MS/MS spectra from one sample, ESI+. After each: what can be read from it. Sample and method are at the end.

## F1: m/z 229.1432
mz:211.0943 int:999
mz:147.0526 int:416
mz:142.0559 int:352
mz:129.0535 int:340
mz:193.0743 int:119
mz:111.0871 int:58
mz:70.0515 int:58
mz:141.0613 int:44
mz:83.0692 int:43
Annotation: Ion formula probably C12H21O4+. A better scan would help confirm this. Some main peaks are unassigned, so the spectrum may be mixed. RT 201 s.

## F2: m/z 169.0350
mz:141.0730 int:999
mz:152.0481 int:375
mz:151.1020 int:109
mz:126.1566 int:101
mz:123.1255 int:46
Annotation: Ion formula probably C5H5N4O3+. A better scan would help confirm this. Some main peaks are unassigned, so the spectrum may be mixed. RT 197 s.

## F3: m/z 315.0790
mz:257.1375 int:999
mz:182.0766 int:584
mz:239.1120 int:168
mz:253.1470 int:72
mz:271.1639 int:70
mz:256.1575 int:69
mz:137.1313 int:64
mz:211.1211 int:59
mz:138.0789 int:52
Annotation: Ion formula C10H16N2NaO8+; adduct and structure open. A better scan would help confirm this. Some main peaks are unassigned, so the spectrum may be mixed. RT 198 s.

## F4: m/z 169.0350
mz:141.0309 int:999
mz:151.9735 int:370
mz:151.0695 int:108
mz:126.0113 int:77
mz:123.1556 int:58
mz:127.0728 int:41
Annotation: Ion formula probably C5H5N4O3+. A better scan would help confirm this. RT 196 s.

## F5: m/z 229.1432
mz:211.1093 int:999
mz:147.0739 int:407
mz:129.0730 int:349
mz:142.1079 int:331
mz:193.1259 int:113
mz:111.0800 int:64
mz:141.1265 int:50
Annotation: Ion formula probably C12H21O4+. A better scan would help confirm this. Some main peaks are unassigned, so the spectrum may be mixed. RT 200 s.

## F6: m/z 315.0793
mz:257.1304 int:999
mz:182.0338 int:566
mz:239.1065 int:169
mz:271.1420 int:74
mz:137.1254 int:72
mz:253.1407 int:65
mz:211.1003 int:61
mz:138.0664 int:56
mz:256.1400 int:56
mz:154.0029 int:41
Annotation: Ion formula probably C10H16N2NaO8+. A better scan would help confirm this. Some main peaks are unassigned, so the spectrum may be mixed. RT 201 s.

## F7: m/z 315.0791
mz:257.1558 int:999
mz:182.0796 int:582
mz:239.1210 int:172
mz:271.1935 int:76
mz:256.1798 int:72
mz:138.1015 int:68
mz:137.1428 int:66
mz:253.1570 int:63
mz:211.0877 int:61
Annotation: Ion formula C10H16N2NaO8+; adduct and structure open. A better scan would help confirm this. Some main peaks are unassigned, so the spectrum may be mixed. RT 197 s.

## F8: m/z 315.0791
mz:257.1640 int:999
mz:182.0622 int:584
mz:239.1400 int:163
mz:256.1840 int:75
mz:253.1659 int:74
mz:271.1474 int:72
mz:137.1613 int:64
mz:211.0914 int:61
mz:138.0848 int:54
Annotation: Ion formula probably C10H16N2NaO8+. A better scan would help confirm this. Some main peaks are unassigned, so the spectrum may be mixed. RT 196 s.

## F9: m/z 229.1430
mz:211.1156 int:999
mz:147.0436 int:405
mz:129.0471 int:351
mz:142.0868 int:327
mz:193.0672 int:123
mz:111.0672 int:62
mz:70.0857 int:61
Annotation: Ion formula probably C12H21O4+. A better scan would help confirm this. Some main peaks are unassigned, so the spectrum may be mixed. RT 199 s.

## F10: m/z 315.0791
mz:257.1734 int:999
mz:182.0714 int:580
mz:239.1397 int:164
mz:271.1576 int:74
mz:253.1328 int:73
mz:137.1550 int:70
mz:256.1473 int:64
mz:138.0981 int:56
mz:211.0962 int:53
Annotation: Ion formula C10H16N2NaO8+; adduct and structure open. A better scan would help confirm this. Some main peaks are unassigned, so the spectrum may be mixed. RT 199 s.

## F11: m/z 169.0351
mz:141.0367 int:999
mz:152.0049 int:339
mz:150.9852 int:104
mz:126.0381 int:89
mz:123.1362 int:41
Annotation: Ion formula probably C5H5N4O3+. A better scan would help confirm this. RT 194 s.

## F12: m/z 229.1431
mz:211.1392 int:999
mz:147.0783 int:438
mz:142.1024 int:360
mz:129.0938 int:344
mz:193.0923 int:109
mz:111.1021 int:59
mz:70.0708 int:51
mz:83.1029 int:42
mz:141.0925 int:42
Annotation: Ion formula probably C12H21O4+. A better scan would help confirm this. Some main peaks are unassigned, so the spectrum may be mixed. RT 197 s.

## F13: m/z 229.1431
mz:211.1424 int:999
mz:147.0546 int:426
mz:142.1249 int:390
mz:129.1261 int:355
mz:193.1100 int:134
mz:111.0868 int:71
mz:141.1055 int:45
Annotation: Ion formula probably C12H21O4+. A better scan would help confirm this. Some main peaks are unassigned, so the spectrum may be mixed. RT 196 s.

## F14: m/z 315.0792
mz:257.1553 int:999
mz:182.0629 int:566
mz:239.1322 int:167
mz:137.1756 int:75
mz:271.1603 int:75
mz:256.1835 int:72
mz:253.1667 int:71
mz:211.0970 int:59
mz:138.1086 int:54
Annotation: Ion formula probably C10H16N2NaO8+. A better scan would help confirm this. Some main peaks are unassigned, so the spectrum may be mixed. RT 195 s.

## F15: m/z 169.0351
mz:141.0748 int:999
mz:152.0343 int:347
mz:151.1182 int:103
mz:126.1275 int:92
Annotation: Ion formula probably C5H5N4O3+. A better scan would help confirm this. Some main peaks are unassigned, so the spectrum may be mixed. RT 201 s.

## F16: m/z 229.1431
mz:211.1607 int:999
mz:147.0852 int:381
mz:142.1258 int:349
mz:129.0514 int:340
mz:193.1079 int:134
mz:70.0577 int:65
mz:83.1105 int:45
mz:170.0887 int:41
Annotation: Ion formula probably C12H21O4+. A better scan would help confirm this. Some main peaks are unassigned, so the spectrum may be mixed. RT 194 s.

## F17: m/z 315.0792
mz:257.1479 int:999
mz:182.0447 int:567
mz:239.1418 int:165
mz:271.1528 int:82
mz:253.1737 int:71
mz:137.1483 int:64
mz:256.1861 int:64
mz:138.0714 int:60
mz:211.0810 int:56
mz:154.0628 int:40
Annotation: Ion formula C10H16N2NaO8+; adduct and structure open. A better scan would help confirm this. Some main peaks are unassigned, so the spectrum may be mixed. RT 194 s.

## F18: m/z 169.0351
mz:141.0396 int:999 (C4H5N4O2+ loss of CO)
mz:152.0306 int:325
mz:151.1906 int:131
mz:126.0106 int:78
mz:123.0953 int:49
Annotation: Likely Uric acid, O=c1[nH]c(=O)c2[nH]c(O)nc2[nH]1 (C5H4N4O3, [M+H]+). A better scan would help confirm this. RT 195 s.
Ranked candidates for C5H4N4O3 [M+H]+: Uric acid, O=c1[nH]c(=O)c2[nH]c(O)nc2[nH]1 72% | other 28%

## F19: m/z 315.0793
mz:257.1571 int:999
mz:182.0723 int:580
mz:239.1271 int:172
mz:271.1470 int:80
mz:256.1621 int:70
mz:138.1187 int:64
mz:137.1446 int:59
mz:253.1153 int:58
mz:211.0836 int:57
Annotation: Ion formula C10H16N2NaO8+; adduct and structure open. A better scan would help confirm this. Some main peaks are unassigned, so the spectrum may be mixed. RT 200 s.

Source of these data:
Species: Homo sapiens
Acquired on: LTQ Orbitrap Velos (Thermo Scientific)
Preparation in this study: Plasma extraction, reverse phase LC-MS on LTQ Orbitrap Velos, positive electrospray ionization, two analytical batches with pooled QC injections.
This injection: material: maternal plasma
Project: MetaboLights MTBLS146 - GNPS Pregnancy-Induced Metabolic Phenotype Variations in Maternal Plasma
Tags: Homo sapiens
